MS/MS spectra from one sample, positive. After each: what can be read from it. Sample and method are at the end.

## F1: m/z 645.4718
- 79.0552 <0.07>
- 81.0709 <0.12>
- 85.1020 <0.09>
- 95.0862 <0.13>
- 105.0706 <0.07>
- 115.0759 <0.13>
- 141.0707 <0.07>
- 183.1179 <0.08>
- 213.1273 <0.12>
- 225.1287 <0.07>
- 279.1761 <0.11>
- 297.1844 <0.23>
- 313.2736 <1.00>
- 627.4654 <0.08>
Tentative composition C39H65O7+. It comes off at 8.1 min.
Fragment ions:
79.0552: C6H7+
81.0709: C6H9+
85.1020: C6H13+
95.0862: C7H11+
105.0706: C8H9+
115.0759: C6H11O2+
141.0707: C11H9+
183.1179: C14H15+
213.1273: C15H17O+
225.1287: C16H17O+
279.1761: C20H23O+
313.2736: C19H37O3+
627.4654: C39H63O6+ loss of H2O

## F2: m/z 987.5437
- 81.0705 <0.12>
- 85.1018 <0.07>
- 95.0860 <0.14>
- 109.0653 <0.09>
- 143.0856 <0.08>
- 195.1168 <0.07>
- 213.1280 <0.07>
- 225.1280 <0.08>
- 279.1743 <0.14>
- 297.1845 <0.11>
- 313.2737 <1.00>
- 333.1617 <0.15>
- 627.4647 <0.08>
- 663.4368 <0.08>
Low-mass fragments fit 143.0856 C11H11+, 109.0653 C7H9O+, 95.0860 C7H11+, 85.1018 C6H13+, 81.0705 C6H9+. No confident formula. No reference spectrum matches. It comes off at 6.9 min.

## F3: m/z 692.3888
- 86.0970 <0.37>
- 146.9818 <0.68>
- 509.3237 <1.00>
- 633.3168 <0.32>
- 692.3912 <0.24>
Mass differences fit C3H9N to 633.3168. Low-mass fragments fit 86.0970 C5H12N+. No confident formula. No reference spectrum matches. It comes off at 6.8 min.

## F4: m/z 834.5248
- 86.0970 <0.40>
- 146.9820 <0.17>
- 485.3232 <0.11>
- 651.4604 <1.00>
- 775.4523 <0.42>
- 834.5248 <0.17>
Mass differences fit C3H9N to 775.4523. Low-mass fragments fit 86.0970 C5H12N+. Possible markers: 86.0970 (leucine or isoleucine immonium). No confident formula. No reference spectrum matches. It comes off at 8.9 min.

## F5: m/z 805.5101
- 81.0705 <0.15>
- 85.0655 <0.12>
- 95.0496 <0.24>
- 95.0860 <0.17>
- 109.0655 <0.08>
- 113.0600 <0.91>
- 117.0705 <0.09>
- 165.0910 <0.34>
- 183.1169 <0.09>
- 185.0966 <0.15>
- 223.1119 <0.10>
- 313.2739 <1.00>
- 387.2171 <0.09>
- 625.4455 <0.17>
Tentative composition C45H73O12+. It comes off at 7.9 min.
Fragment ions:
81.0705: C6H9+
85.0655: C5H9O+
95.0496: C6H7O+
95.0860: C7H11+
109.0655: C7H9O+
113.0600: C6H9O2+
117.0705: C9H9+
165.0910: C10H13O2+
183.1169: C14H15+
185.0966: C13H13O+
223.1119: C16H15O+
313.2739: C19H37O3+
387.2171: C23H31O5+

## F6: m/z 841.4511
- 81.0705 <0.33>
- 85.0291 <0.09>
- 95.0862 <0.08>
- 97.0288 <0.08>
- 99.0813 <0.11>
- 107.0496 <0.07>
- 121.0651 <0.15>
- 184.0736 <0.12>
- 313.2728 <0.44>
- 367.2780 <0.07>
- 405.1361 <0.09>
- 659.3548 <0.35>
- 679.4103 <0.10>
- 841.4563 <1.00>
Low-mass fragments fit 121.0651 C8H9O+, 107.0496 C7H7O+, 99.0813 C6H11O+, 97.0288 C5H5O2+, 95.0862 C7H11+, 85.0291 C4H5O2+, 81.0705 C6H9+. No confident formula. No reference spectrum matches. It comes off at 6.7 min.

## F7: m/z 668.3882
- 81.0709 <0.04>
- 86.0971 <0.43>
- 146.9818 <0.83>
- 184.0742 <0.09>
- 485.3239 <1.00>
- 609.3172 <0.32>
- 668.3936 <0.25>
Tentative composition C33H60NNaO9P+. It comes off at 6.8 min.
Fragment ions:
81.0709: C6H9+
86.0971: C5H12N+
146.9818: C2H5NaO4P+
609.3172: C30H51NaO9P+ loss of C3H9N
668.3936: precursor

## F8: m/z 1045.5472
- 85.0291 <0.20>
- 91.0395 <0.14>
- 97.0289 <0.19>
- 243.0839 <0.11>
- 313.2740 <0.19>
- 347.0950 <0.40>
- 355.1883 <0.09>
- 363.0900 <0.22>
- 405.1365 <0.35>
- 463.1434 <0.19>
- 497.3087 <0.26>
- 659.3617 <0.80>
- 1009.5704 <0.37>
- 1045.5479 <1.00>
Low-mass fragments fit 97.0289 C5H5O2+, 91.0395 C3H7O3+, 85.0291 C4H5O2+. No confident formula. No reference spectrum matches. It comes off at 6.9 min.

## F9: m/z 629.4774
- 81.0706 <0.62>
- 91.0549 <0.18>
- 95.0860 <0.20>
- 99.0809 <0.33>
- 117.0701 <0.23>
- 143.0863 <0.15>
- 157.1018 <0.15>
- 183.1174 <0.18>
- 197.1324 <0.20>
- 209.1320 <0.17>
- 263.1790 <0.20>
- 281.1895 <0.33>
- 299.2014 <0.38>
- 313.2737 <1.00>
[M+H-H2O]+ of C39H66O7; a weak lead is DG(16:0/PGJ2/0:0), CCCCCCCCCCCCCCCC(=O)OCC(CO)OC(=O)CCCC=CCC1C=CC(=O)C1C=CC(O)CCCCC or something close to it. It comes off at 7.8 min.
Fragment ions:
81.0706: C6H9+
91.0549: C7H7+
95.0860: C7H11+
99.0809: C6H11O+
117.0701: C9H9+
143.0863: C11H11+
157.1018: C12H13+
183.1174: C14H15+
197.1324: C15H17+
299.2014: C20H27O2+
313.2737: C19H37O3+
Ranked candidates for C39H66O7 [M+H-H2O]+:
0.06 DG(16:0/PGJ2/0:0), CCCCCCCCCCCCCCCC(=O)OCC(CO)OC(=O)CCCC=CCC1C=CC(=O)C1C=CC(O)CCCCC
0.06 CCCCCCCCCCCCCCCC(=O)OC(CO)COC(=O)CCCC=CCC1C=CC(=O)C1C=CC(O)CCCCC
0.88 something else

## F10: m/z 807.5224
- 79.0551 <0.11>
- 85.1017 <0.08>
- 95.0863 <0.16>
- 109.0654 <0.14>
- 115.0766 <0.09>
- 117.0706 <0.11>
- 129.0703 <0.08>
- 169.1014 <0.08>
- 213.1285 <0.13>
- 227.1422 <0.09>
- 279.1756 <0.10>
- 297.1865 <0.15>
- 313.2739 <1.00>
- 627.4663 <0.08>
Low-mass fragments fit 169.1014 C13H13+, 129.0703 C10H9+, 117.0706 C9H9+, 109.0654 C7H9O+, 95.0863 C7H11+, 85.1017 C6H13+, 79.0551 C6H7+. No confident formula. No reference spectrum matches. It comes off at 6.9 min.

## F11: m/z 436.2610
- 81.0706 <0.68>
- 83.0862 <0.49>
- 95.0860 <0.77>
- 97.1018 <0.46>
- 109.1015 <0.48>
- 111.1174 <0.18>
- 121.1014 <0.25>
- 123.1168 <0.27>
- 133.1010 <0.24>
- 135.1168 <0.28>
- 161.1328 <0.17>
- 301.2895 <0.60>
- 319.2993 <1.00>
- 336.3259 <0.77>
Low-mass fragments fit 161.1328 C12H17+, 135.1168 C10H15+, 133.1010 C10H13+, 123.1168 C9H15+, 121.1014 C9H13+, 111.1174 C8H15+, 109.1015 C8H13+, 97.1018 C7H13+, 95.0860 C7H11+, 83.0862 C6H11+, 81.0706 C6H9+. No confident formula. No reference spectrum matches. It comes off at 8.3 min.

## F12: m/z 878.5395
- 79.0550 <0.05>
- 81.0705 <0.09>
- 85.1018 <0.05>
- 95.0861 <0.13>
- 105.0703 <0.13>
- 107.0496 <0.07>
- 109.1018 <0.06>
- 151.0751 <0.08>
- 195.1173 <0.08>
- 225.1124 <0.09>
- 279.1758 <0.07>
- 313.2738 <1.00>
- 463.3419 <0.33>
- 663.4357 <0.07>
Low-mass fragments fit 109.1018 C8H13+, 107.0496 C7H7O+, 105.0703 C8H9+, 95.0861 C7H11+, 85.1018 C6H13+, 81.0705 C6H9+, 79.0550 C6H7+. No confident formula. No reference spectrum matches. It comes off at 8.2 min.

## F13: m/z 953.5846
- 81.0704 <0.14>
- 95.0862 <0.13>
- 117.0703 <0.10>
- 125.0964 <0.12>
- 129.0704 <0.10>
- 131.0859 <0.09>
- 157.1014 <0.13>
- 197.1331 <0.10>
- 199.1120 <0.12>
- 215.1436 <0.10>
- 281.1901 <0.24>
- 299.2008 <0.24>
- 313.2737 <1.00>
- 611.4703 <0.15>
Low-mass fragments fit 157.1014 C12H13+, 131.0859 C10H11+, 129.0704 C10H9+, 125.0964 C8H13O+, 117.0703 C9H9+, 95.0862 C7H11+, 81.0704 C6H9+. No confident formula. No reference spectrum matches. It comes off at 7.0 min.

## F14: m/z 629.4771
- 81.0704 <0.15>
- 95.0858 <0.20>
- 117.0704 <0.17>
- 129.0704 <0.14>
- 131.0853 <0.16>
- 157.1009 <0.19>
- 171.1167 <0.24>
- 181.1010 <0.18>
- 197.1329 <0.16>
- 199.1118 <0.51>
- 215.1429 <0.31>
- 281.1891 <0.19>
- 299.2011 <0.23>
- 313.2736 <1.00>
[M+H-H2O]+ of C39H66O7; a weak lead is DG(16:0/PGJ2/0:0), CCCCCCCCCCCCCCCC(=O)OCC(CO)OC(=O)CCCC=CCC1C=CC(=O)C1C=CC(O)CCCCC or something close to it. It comes off at 7.0 min.
Fragment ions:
81.0704: C6H9+
95.0858: C7H11+
117.0704: C9H9+
129.0704: C10H9+
131.0853: C10H11+
157.1009: C12H13+
171.1167: C13H15+
181.1010: C14H13+
197.1329: C15H17+
199.1118: C14H15O+
215.1429: C15H19O+
299.2011: C20H27O2+
313.2736: C19H37O3+

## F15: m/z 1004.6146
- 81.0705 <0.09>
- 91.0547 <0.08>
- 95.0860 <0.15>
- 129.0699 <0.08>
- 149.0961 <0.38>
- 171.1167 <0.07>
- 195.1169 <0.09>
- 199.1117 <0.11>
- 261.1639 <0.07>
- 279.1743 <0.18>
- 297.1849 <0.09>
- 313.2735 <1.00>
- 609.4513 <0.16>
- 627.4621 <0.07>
Low-mass fragments fit 171.1167 C13H15+, 129.0699 C10H9+, 95.0860 C7H11+, 91.0547 C7H7+, 81.0705 C6H9+. No confident formula. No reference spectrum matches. It comes off at 6.8 min.

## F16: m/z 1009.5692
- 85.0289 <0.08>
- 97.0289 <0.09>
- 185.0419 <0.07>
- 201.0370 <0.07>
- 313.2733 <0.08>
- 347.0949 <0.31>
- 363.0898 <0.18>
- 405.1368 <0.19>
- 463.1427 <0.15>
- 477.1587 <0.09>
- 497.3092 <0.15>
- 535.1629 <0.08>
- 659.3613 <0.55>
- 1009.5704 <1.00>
Low-mass fragments fit 97.0289 C5H5O2+, 85.0289 C4H5O2+. No confident formula. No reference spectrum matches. It comes off at 6.8 min.

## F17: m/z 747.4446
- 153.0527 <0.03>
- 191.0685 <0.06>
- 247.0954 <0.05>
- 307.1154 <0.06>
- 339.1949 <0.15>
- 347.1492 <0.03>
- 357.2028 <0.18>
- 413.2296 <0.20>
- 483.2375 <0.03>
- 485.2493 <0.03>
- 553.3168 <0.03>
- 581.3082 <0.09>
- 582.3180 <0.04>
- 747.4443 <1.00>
No confident formula. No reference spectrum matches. It comes off at 7.5 min.

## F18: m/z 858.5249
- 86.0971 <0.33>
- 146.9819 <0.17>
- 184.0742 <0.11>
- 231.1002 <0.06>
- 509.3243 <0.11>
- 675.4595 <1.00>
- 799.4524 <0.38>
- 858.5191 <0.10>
Tentative composition C46H78NNaO10P+. It comes off at 8.7 min.
Fragment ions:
86.0971: C5H12N+
146.9819: C2H5NaO4P+
799.4524: C43H69NaO10P+ loss of C3H9N
858.5191: precursor

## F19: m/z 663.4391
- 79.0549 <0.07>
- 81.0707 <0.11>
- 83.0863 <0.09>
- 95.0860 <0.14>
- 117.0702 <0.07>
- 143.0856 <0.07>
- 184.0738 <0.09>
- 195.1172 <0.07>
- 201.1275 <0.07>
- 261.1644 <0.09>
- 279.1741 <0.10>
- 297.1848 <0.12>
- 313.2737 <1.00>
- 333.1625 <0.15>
Low-mass fragments fit 143.0856 C11H11+, 117.0702 C9H9+, 95.0860 C7H11+, 83.0863 C6H11+, 81.0707 C6H9+, 79.0549 C6H7+. No confident formula. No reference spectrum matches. It comes off at 6.9 min.

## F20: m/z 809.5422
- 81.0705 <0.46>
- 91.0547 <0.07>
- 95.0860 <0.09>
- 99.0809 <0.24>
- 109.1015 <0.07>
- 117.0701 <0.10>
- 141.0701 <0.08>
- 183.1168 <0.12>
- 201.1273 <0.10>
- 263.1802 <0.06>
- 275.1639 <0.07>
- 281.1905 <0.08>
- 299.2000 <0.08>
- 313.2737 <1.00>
Low-mass fragments fit 141.0701 C11H9+, 117.0701 C9H9+, 109.1015 C8H13+, 99.0809 C6H11O+, 95.0860 C7H11+, 91.0547 C7H7+, 81.0705 C6H9+. No confident formula. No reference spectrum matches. It comes off at 7.7 min.

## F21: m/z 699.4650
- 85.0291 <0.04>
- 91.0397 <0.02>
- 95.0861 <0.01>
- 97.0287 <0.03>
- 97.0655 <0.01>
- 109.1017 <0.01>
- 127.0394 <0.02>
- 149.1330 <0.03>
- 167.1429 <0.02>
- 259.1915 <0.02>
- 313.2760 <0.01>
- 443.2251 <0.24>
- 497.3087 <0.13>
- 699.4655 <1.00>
Low-mass fragments fit 149.1330 C11H17+, 127.0394 C6H7O3+, 109.1017 C8H13+, 97.0287 C5H5O2+, 91.0397 C3H7O3+, 85.0291 C4H5O2+. No confident formula. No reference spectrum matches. It comes off at 8.7 min.

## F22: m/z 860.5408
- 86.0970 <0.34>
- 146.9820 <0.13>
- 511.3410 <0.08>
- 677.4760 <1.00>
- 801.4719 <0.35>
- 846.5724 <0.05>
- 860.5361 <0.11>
Likely the lipid PC 38:6;O2 (C46H80NO10P, [M+Na]+). It comes off at 9.0 min.
Fragment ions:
86.0970: C5H12N+
146.9820: C2H5NaO4P+
801.4719: C43H71NaO10P+ loss of C3H9N
860.5361: precursor

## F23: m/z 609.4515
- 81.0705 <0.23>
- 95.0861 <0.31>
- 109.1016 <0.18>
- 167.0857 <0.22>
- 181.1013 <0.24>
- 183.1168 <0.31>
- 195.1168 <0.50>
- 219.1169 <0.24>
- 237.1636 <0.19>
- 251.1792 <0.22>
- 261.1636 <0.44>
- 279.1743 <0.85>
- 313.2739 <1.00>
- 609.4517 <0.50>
Tentative composition C39H61O5+. It comes off at 7.9 min.
Fragment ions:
81.0705: C6H9+
95.0861: C7H11+
109.1016: C8H13+
167.0857: C13H11+
181.1013: C14H13+
183.1168: C14H15+
195.1168: C15H15+
219.1169: C17H15+
237.1636: C18H21+
261.1636: C20H21+
279.1743: C20H23O+
313.2739: C19H37O3+
609.4517: precursor

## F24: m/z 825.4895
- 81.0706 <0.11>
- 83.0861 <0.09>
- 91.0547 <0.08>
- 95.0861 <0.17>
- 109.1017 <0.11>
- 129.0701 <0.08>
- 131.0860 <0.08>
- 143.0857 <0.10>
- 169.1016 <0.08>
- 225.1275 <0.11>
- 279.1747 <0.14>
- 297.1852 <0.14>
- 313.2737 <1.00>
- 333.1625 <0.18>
Low-mass fragments fit 169.1016 C13H13+, 143.0857 C11H11+, 131.0860 C10H11+, 129.0701 C10H9+, 109.1017 C8H13+, 95.0861 C7H11+, 91.0547 C7H7+, 83.0861 C6H11+, 81.0706 C6H9+. No confident formula. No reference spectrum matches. It comes off at 6.9 min.

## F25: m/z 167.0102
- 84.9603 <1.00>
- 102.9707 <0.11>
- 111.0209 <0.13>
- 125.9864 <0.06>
Reads as calcium adduct ion (CaC3H8N2O2Na+). It comes off at 6.9 min.

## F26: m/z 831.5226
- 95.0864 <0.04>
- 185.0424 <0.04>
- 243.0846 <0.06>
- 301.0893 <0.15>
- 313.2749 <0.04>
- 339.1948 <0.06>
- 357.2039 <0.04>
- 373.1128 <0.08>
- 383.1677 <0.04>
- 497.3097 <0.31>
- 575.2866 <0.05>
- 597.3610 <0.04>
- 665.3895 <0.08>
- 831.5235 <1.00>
Low-mass fragments fit 95.0864 C7H11+. No confident formula. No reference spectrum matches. It comes off at 9.7 min.

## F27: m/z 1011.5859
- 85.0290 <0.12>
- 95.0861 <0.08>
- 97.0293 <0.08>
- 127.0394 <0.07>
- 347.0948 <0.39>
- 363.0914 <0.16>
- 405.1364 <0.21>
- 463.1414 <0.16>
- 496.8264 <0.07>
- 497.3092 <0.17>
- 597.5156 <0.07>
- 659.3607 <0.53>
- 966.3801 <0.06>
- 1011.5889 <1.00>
Low-mass fragments fit 127.0394 C6H7O3+, 97.0293 C5H5O2+, 95.0861 C7H11+, 85.0290 C4H5O2+. No confident formula. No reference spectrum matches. It comes off at 7.0 min.

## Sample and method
Species: Stachytarpheta cayennensis
Acquired on: Q Exactive
Preparation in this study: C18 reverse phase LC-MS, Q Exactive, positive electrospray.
Latitude and longitude as deposited: 21.64 N, 158.07 W
Extract: methanol-water (4:1)
Method: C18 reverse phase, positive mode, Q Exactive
Material: plant
Title: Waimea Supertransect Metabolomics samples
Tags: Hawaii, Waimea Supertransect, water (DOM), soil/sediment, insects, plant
